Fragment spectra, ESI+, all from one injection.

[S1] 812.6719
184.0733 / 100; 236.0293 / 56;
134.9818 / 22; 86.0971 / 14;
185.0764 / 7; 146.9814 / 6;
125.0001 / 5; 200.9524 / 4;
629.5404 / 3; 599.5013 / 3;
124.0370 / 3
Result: Likely the lipid SM 42:3;O2 (C47H91N2O6P, [M+H]+). The selected precursor is its M+1 isotope peak. Estimated probability 0.77. Observed at 21.6 min.

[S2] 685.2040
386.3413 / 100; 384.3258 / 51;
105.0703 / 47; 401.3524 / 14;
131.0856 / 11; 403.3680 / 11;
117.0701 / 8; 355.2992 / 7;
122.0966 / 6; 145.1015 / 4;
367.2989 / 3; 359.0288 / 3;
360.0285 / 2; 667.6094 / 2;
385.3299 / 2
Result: By mass alone: 131.0856 C10H11+, 122.0966 C8H12N+, 117.0701 C9H9+, 105.0703 C8H9+. No confident formula. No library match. Observed at 21.4 min.

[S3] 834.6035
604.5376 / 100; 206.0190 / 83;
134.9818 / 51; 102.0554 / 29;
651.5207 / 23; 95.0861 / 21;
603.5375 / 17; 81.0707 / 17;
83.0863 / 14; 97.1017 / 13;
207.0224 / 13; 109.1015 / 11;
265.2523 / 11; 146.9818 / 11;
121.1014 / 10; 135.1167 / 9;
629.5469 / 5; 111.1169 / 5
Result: By mass alone: 121.1014 C9H13+, 109.1015 C8H13+, 102.0554 C4H8NO2+, 97.1017 C7H13+, 95.0861 C7H11+, 83.0863 C6H11+, 81.0707 C6H9+. No confident formula. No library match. Observed at 20.9 min.

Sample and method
Source: Homo sapiens
Instrument: Exactive (Thermo Scientific)
Strain: HepG2
Treatment: untreated control
Material: hepatoma cells
Extract: chloroform/methanol
Project: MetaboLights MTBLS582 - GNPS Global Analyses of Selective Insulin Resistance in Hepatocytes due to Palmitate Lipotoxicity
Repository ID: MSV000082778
